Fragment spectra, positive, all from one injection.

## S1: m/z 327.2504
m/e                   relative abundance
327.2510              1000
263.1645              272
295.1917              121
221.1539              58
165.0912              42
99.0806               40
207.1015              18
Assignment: Fragments with one fitting formula: 99.0806 C6H11O+. RT = 10.5 min

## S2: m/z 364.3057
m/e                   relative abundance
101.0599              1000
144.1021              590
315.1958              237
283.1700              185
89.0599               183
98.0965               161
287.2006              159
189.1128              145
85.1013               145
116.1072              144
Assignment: The ion is C19H42NO5+. This scan alone may not settle the call. RT = 10.6 min.
Fragment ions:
85.1013 C6H13+
101.0599 C5H9O2+
189.1128 C9H17O4+ (loss of C10H25NO)

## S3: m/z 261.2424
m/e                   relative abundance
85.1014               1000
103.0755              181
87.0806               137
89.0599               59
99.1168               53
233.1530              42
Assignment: Likely formula C15H32O3 ([M+H]+, ion C15H33O3+). RT = 10.6 min.
Fragment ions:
85.1014 C6H13+ (loss of C9H20O3)
87.0806 C5H11O+ (loss of C10H22O2)
99.1168 C7H15+ (loss of C8H18O3)
103.0755 C5H11O2+ (loss of C10H22O)
Structure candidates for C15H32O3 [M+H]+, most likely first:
CCCCCCCCCCOCCOCC(C)O (in silico) (0.12)
not listed (0.88)

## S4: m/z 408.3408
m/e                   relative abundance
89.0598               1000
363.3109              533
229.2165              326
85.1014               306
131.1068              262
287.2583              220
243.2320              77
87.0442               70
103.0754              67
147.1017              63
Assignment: Tentative composition C22H47O6+. The selected precursor is its M+1 isotope peak. RT = 10.7 min

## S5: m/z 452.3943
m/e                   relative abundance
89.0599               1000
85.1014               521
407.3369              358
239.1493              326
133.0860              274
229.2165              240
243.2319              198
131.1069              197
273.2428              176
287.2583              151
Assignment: Likely formula C24H50O6 ([M+NH4]+, ion C24H54NO6+). RT = 10.7 min.
Fragment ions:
85.1014 C6H13+
131.1069 C7H15O2+
229.2165 C14H29O2+
239.1493 C10H23O6+
243.2319 C15H31O2+
407.3369 C22H47O6+ (loss of C2H7N)

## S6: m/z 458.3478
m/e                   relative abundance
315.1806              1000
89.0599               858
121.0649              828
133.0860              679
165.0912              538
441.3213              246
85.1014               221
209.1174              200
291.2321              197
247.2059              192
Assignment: Tentatively CCCCCCCCCc1ccc(OCCOCCOCCOCCOCCO)cc1 or a related isomer (C25H44O6, [M+NH4]+). RT = 10.6 min.
Fragment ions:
85.1014 C6H13+
121.0649 C8H9O+
165.0912 C10H13O2+
209.1174 C12H17O3+
247.2059 C17H27O+
315.1806 C16H27O6+ (loss of C9H21N)
441.3213 C25H45O6+ (loss of NH3)
Structure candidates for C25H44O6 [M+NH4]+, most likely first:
CCCCCCC(C)(C)c1ccc(OCCOCCOCCOCCOCCO)cc1 (0.28)
CCCCCCCCCc1ccc(OCCOCCOCCOCCOCCO)cc1 (0.14)
not listed (0.58)

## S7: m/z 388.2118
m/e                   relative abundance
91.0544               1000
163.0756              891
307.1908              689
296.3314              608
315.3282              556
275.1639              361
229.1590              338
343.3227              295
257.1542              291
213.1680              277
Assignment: Tentative composition C22H30NO5+. This scan alone may not settle the call. RT = 10.4 min.
Fragment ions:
91.0544 C7H7+
163.0756 C10H11O2+
229.1590 C16H21O+ (loss of C6H9NO4)
257.1542 C17H21O2+ (loss of C5H9NO3)
275.1639 C17H23O3+ (loss of C5H7NO2)
307.1908 C18H27O4+ (loss of C4H3NO)

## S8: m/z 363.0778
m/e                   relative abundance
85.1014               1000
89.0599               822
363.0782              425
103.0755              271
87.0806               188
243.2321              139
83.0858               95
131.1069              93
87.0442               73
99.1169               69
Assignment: Fragments with one fitting formula: 131.1069 C7H15O2+, 103.0755 C5H11O2+, 99.1169 C7H15+, 89.0599 C4H9O2+, 87.0806 C5H11O+, 87.0442 C4H7O2+, 85.1014 C6H13+, 83.0858 C6H11+. Commonly read as 89.0599 (polyethylene glycol unit), though other structures fit. Formula candidates: C10H19O14+, score 0.25. RT = 10.7 min

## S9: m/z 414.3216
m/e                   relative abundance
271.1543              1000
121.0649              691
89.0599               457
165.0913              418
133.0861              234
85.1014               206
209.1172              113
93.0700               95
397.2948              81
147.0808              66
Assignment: Likely formula C23H40O5 ([M+NH4]+, ion C23H44NO5+). RT = 10.6 min.
Fragment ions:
85.1014 C6H13+
93.0700 C7H9+
121.0649 C8H9O+
147.0808 C10H11O+
165.0913 C10H13O2+
209.1172 C12H17O3+
271.1543 C14H23O5+ (loss of C9H21N)
397.2948 C23H41O5+ (loss of NH3)
Structure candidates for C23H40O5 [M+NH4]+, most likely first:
CCCCCCC(C)(C)c1ccc(OCCOCCOCCOCCO)cc1 (0.30)
not listed (0.70)

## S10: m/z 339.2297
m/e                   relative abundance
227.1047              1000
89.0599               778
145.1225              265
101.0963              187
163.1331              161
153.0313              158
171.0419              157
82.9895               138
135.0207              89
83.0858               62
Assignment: Tentative composition C16H36O5P+. RT = 10.4 min.
Fragment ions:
82.9895 H4O3P+
83.0858 C6H11+
89.0599 C4H9O2+
101.0963 C6H13O+
135.0207 C4H8O3P+
145.1225 C8H17O2+ (loss of C8H19O3P)
153.0313 C4H10O4P+ (loss of C12H26O)
171.0419 C4H12O5P+ (loss of C12H24)
227.1047 C8H20O5P+ (loss of C8H16)

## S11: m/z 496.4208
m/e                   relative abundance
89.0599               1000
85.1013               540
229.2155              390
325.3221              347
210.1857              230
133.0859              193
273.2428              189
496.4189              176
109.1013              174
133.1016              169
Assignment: The ion is C26H58NO7+. Likely class: Organooxygen compounds. This scan alone may not settle the call. RT = 10.7 min.
Fragment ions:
85.1013 C6H13+
109.1013 C8H13+
133.1016 C10H13+
210.1857 C13H24NO+
496.4189 C26H58NO7+ (precursor)

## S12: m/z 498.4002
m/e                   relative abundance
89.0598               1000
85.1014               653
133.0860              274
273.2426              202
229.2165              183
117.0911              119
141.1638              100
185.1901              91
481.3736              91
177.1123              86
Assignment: Tentatively CCCCCCCCCCCOCCOCCOCCOCCOCCOCCOCCO or a related isomer (C25H52O8, [M+NH4]+). Likely class: Organooxygen compounds. RT = 10.4 min.
Fragment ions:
85.1014 C6H13+
89.0598 C4H9O2+
117.0911 C6H13O2+
133.0860 C6H13O3+
141.1638 C10H21+
177.1123 C8H17O4+
185.1901 C12H25O+
229.2165 C14H29O2+
273.2426 C16H33O3+
481.3736 C25H53O8+ (loss of NH3)

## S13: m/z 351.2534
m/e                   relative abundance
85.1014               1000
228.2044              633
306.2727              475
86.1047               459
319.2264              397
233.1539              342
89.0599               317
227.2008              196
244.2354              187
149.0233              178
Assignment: Likely formula C21H34O4 ([M+H]+, ion C21H35O4+). RT = 10.6 min.
Fragment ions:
85.1014 C6H13+
149.0233 C8H5O3+
227.2008 C14H27O2+ (loss of C7H8O2)
233.1539 C15H21O2+ (loss of C6H14O2)
319.2264 C20H31O3+ (loss of CH4O)

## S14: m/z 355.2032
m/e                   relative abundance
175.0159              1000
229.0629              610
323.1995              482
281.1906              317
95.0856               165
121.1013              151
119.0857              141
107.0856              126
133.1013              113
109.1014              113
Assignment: Probably not a sample metabolite as such: calcium adduct ion, CaC17H33NO4+. RT = 10.7 min

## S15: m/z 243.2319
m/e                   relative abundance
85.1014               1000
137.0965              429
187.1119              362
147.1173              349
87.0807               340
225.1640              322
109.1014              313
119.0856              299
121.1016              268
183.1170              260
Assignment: Likely formula C15H30O2 ([M+H]+, ion C15H31O2+). RT = 10.6 min

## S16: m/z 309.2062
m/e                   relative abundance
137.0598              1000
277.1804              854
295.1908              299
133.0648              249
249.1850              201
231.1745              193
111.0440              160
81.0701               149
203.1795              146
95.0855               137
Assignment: Likely formula C18H28O4 ([M+H]+, ion C18H29O4+). RT = 10.6 min.
Fragment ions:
81.0701 C6H9+
95.0855 C7H11+
111.0440 C6H7O2+ (loss of C12H22O2)
133.0648 C9H9O+ (loss of C9H20O3)
137.0598 C8H9O2+ (loss of C10H20O2)
203.1795 C15H23+ (loss of C3H6O4)
231.1745 C16H23O+ (loss of C2H6O3)
249.1850 C16H25O2+ (loss of C2H4O2)
277.1804 C17H25O3+ (loss of CH4O)
295.1908 C17H27O4+ (loss of CH2)

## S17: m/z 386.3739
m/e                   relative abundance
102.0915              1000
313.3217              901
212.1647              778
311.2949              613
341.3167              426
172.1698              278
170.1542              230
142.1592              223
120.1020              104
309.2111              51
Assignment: Tentative composition C22H48N3O2+. This scan alone may not settle the call. RT = 10.5 min.
Fragment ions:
102.0915 C5H12NO+
120.1020 C5H14NO2+
142.1592 C9H20N+
170.1542 C10H20NO+
172.1698 C10H22NO+
212.1647 C12H22NO2+ (loss of C10H26N2)
311.2949 C20H39O2+ (loss of C2H9N3)
313.3217 C19H41N2O+ (loss of C3H7NO)
341.3167 C20H41N2O2+ (loss of C2H7N)

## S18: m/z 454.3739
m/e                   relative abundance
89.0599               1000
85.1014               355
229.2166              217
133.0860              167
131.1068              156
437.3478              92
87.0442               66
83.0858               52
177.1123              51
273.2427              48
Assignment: Tentatively CCCCCCCCCCCOCCOCCOCCOCCOCCOCCO or a related isomer (C23H48O7, [M+NH4]+). Likely class: Organooxygen compounds. RT = 10.4 min.
Fragment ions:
83.0858 C6H11+
85.1014 C6H13+
87.0442 C4H7O2+
89.0599 C4H9O2+
131.1068 C7H15O2+
133.0860 C6H13O3+
177.1123 C8H17O4+
229.2166 C14H29O2+
437.3478 C23H49O7+ (loss of NH3)

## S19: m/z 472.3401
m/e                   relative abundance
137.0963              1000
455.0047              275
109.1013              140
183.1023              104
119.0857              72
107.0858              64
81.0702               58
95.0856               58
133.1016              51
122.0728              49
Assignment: Tentative composition C27H47NNaO4+. Another ion of the same compound would help confirm this. RT = 10.4 min.
Fragment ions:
81.0702 C6H9+
95.0856 C7H11+
107.0858 C8H11+
109.1013 C8H13+
119.0857 C9H11+
133.1016 C10H13+
137.0963 C9H13O+
183.1023 C10H15O3+

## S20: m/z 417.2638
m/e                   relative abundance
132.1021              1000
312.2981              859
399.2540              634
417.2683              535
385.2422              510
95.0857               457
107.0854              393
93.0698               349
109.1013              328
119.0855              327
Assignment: Neutral losses: H2O to 399.2540. Fragments with one fitting formula: 132.1021 C6H14NO2+, 119.0855 C9H11+, 109.1013 C8H13+, 107.0854 C8H11+, 95.0857 C7H11+, 93.0698 C7H9+. RT = 10.4 min

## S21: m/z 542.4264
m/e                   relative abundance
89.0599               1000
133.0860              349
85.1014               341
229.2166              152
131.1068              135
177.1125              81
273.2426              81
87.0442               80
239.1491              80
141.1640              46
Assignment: Tentatively CCCCCCCCCCCOCCOCCOCCOCCOCCOCCOCCOCCO or a related isomer (C27H56O9, [M+NH4]+). Likely class: Organooxygen compounds. RT = 10.4 min.
Fragment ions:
85.1014 C6H13+
87.0442 C4H7O2+
89.0599 C4H9O2+
131.1068 C7H15O2+
133.0860 C6H13O3+
141.1640 C10H21+
177.1125 C8H17O4+
229.2166 C14H29O2+
239.1491 C10H23O6+
273.2426 C16H33O3+

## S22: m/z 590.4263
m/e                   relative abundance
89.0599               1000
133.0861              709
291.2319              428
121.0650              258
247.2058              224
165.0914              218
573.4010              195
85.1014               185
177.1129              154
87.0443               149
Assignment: Tentatively CCCCCCCCCc1ccc(OCCOCCOCCOCCOCCOCCOCCOCCO)cc1 or a related isomer (C31H56O9, [M+NH4]+). Likely class: Phenol ethers. RT = 10.6 min.
Fragment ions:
85.1014 C6H13+
87.0443 C4H7O2+
121.0650 C8H9O+
165.0914 C10H13O2+
247.2058 C17H27O+
291.2319 C19H31O2+
573.4010 C31H57O9+ (loss of NH3)
Structure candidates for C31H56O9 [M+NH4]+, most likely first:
CCCCCCCCCc1ccc(OCCOCCOCCOCCOCCOCCOCCOCCO)cc1 (0.30)
CCCCCCC(C)(C)c1ccc(OCCOCCOCCOCCOCCOCCOCCOCCO)cc1 (0.20)
not listed (0.50)

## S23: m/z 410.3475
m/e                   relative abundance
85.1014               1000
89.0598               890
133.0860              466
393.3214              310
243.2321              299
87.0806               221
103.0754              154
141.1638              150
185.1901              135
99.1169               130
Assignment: Tentatively 2-[2-[2-[2-(2-undecoxyethoxy)ethoxy]ethoxy]ethoxy]ethanol, CCCCCCCCCCCOCCOCCOCCOCCOCCO or a related isomer (C21H44O6, [M+NH4]+). RT = 10.5 min.
Fragment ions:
85.1014 C6H13+
87.0806 C5H11O+
99.1169 C7H15+
103.0754 C5H11O2+
141.1638 C10H21+
185.1901 C12H25O+
393.3214 C21H45O6+ (loss of NH3)

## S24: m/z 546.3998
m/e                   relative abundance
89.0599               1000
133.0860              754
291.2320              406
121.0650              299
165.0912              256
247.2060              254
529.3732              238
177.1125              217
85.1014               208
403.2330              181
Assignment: Tentatively CCCCCCCCCc1ccc(OCCOCCOCCOCCOCCOCCOCCO)cc1 or a related isomer (C29H52O8, [M+NH4]+). Likely class: Benzene and substituted derivatives. RT = 10.6 min.
Fragment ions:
85.1014 C6H13+
121.0650 C8H9O+
165.0912 C10H13O2+
247.2060 C17H27O+
291.2320 C19H31O2+
403.2330 C20H35O8+ (loss of C9H21N)
529.3732 C29H53O8+ (loss of NH3)
Structure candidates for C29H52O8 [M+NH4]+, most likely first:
CCCCCCCCCc1ccc(OCCOCCOCCOCCOCCOCCOCCO)cc1 (0.22)
CCCCCCC(C)(C)c1ccc(OCCOCCOCCOCCOCCOCCOCCO)cc1 (0.18)
not listed (0.60)

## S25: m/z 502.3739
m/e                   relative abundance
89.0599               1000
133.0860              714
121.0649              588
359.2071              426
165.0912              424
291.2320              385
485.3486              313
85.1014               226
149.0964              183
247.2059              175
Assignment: Tentatively CCCCCCCCCc1ccc(OCCOCCOCCOCCOCCOCCO)cc1 or a related isomer (C27H48O7, [M+NH4]+). Likely class: Benzene and substituted derivatives. RT = 10.6 min.
Fragment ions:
85.1014 C6H13+
121.0649 C8H9O+
149.0964 C10H13O+
165.0912 C10H13O2+
247.2059 C17H27O+
359.2071 C18H31O7+ (loss of C9H21N)
485.3486 C27H49O7+ (loss of NH3)
Structure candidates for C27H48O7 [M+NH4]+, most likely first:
CCCCCCC(C)(C)c1ccc(OCCOCCOCCOCCOCCOCCO)cc1 (0.21)
CCCCCCCCCc1ccc(OCCOCCOCCOCCOCCOCCO)cc1 (0.14)
not listed (0.65)

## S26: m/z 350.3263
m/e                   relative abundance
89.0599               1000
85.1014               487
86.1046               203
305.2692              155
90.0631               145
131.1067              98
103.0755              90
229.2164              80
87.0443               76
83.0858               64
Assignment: Likely formula C19H40O4 ([M+NH4]+, ion C19H44NO4+). RT = 10.5 min.
Fragment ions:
83.0858 C6H11+
85.1014 C6H13+
87.0443 C4H7O2+
103.0755 C5H11O2+
131.1067 C7H15O2+
305.2692 C17H37O4+ (loss of C2H7N)

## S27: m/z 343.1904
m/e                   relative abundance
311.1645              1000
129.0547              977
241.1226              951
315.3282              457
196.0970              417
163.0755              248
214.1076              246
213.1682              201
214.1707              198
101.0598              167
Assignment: Likely formula C21H26O4 ([M+H]+, ion C21H27O4+). RT = 10.4 min.
Fragment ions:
101.0598 C5H9O2+
129.0547 C6H9O3+
163.0755 C10H11O2+ (loss of C11H16O2)
241.1226 C16H17O2+ (loss of C5H10O2)
311.1645 C20H23O3+ (loss of CH4O)

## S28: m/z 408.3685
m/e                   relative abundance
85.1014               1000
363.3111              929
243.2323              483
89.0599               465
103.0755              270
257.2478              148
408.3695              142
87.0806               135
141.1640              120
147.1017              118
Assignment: Tentative composition C22H50NO5+. RT = 10.7 min.
Fragment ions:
85.1014 C6H13+
87.0806 C5H11O+
103.0755 C5H11O2+
141.1640 C10H21+
147.1017 C7H15O3+
363.3111 C20H43O5+ (loss of C2H7N)
408.3695 C22H50NO5+ (precursor)
Structure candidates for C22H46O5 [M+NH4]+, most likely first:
1-[2-[2-[2-(2-ethoxyethoxy)ethoxy]ethoxy]ethoxy]dodecane, CCCCCCCCCCCCOCCOCCOCCOCCOCC (0.09)
2-[2-[2-(2-tetradecoxyethoxy)ethoxy]ethoxy]ethanol, CCCCCCCCCCCCCCOCCOCCOCCOCCO (0.05)
not listed (0.86)

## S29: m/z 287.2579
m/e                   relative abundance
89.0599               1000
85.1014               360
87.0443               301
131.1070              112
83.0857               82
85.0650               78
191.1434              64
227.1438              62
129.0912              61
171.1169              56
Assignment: Likely formula C17H34O3 ([M+H]+, ion C17H35O3+). RT = 10.5 min.
Fragment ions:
83.0857 C6H11+
85.0650 C5H9O+
85.1014 C6H13+
87.0443 C4H7O2+
129.0912 C7H13O2+ (loss of C10H22O)
131.1070 C7H15O2+ (loss of C10H20O)
Structure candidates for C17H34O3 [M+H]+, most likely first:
1-[2-(2-prop-2-enoxyethoxy)ethoxy]decane, C=CCOCCOCCOCCCCCCCCCC (0.44)
not listed (0.56)

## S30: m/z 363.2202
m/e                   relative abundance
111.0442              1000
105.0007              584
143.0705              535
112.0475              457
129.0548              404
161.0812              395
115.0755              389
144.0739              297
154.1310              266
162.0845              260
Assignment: Likely formula C18H34O5S ([M+H]+, ion C18H35O5S+). This scan alone may not settle the call. RT = 10.4 min.
Fragment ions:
105.0007 C3H5O2S+
111.0442 C6H7O2+
115.0755 C6H11O2+
129.0548 C6H9O3+
143.0705 C7H11O3+
161.0812 C7H13O4+

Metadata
Source given for the study: Ocean Environmental Samples
Instrument: Q Exactive
Study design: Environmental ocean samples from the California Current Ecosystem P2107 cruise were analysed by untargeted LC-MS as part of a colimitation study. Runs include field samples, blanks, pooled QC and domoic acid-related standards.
Method: Q Exactive
Dataset: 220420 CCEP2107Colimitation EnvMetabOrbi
Tags: Ocean
